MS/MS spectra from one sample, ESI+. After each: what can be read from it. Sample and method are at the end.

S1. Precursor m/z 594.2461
strong (>30%): 138.0550 [C7H8NO2+] 219.0799
medium (5-30%): 84.0445 [C4H6NO+] 86.0966 [C5H12N+] 127.0866 [C6H11N2O+] 132.1020 [C6H14NO2+] 148.0605 [C5H10NO4+] 155.0817 [C7H11N2O2+] 171.0767 [C7H11N2O3+] 173.1285 [C8H17N2O2+] 199.0711 [C8H11N2O4+] 201.1231 [C9H17N2O3+] 202.0535 [C8H12NO3S+] 247.0746 284.1244 [C12H18N3O5+] 316.1499 [C13H22N3O6+] 348.1232 [C13H22N3O6S+] 358.1613 [C15H24N3O7+] 376.1709 [C15H26N3O8+] 463.1513 523.2206
Identity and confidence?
Likely formula C23H39N5O11S ([M+H]+, ion C23H40N5O11S+). (p = 0.79). Retention time: 91 s.

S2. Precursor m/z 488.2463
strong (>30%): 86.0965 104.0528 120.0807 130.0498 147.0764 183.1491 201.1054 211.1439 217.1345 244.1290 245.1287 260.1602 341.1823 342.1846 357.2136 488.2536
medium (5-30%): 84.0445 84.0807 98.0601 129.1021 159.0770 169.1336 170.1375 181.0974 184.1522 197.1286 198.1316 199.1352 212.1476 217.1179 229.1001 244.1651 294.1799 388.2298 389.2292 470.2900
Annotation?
Fragments with one fitting formula: 169.1336 C9H17N2O+, 147.0764 C5H11N2O3+, 130.0498 C5H8NO3+, 129.1021 C6H13N2O+, 120.0807 C8H10N+, 98.0601 C5H8NO+, 86.0965 C5H12N+, 84.0807 C5H10N+, 84.0445 C4H6NO+. Possible markers: 120.0807 (phenylalanine immonium), 86.0965 (leucine or isoleucine immonium). Retention time: 105 s.

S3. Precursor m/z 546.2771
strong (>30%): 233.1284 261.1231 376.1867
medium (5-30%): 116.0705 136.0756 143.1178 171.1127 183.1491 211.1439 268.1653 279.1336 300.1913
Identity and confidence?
Fragments with one fitting formula: 171.1127 C8H15N2O2+, 143.1178 C7H15N2O+, 136.0756 C8H10NO+, 116.0705 C5H10NO2+. Possible markers: 136.0756 (tyrosine immonium). Tentative formulas, best first: C23H40N5O10+, score 0.14. Retention time: 129 s.

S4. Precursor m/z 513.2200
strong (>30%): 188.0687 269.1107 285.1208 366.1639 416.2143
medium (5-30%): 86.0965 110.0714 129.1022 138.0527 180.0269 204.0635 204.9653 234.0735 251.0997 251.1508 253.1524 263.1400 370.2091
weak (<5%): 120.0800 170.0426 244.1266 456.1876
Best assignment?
Fragments with one fitting formula: 129.1022 C6H13N2O+, 110.0714 C5H8N3+, 86.0965 C5H12N+. Possible markers: 110.0714 (histidine immonium). Retention time: 140 s.

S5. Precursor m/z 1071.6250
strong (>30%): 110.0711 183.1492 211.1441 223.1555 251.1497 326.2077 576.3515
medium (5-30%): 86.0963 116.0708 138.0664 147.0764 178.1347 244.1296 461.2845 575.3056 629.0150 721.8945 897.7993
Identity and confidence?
Fragments with one fitting formula: 147.0764 C5H11N2O3+, 138.0664 C6H8N3O+, 116.0708 C5H10NO2+, 110.0711 C5H8N3+, 86.0963 C5H12N+. Possible markers: 110.0711 (histidine immonium). Retention time: 145 s.

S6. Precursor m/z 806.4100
strong (>30%): 245.1124 [C10H17N2O5+]
medium (5-30%): 120.0809 [C8H10N+] 141.1021 [C7H13N2O+] 169.0970 [C8H13N2O2+] 217.1338 [C13H17N2O+] 219.1492 [C13H19N2O+] 229.1546 [C11H21N2O3+] 247.1442 [C14H19N2O2+] 489.2350 [C24H33N4O7+] 560.2717 [C27H38N5O8+]
Identity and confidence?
[M+H]+ of C41H55N7O10; a weak lead is CC(NC(=O)C(NC(=O)C(N)Cc1ccccc1)C(C)C)C(=O)N1CCCC1C(=O)NC(Cc1ccccc1)C(=O)N1CCCC1C(=O)NC(CCC(=O)O)C(=O)O or something close to it. (p = 0.57). Retention time: 170 s.
Chance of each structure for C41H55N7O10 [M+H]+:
  CC(NC(=O)C(NC(=O)C(N)Cc1ccccc1)C(C)C)C(=O)N1CCCC1C(=O)NC(Cc1ccccc1)C(=O)N1CCCC1C(=O)NC(CCC(=O)O)C(=O)O 0.57
  something else 0.43

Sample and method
Listed for the study as a whole: Pseudomonas, Bacillus
Mass spectrometer: Q Exactive
Time: 24 h
Medium: LB agar
Project: Pseud Bac timecourse 2
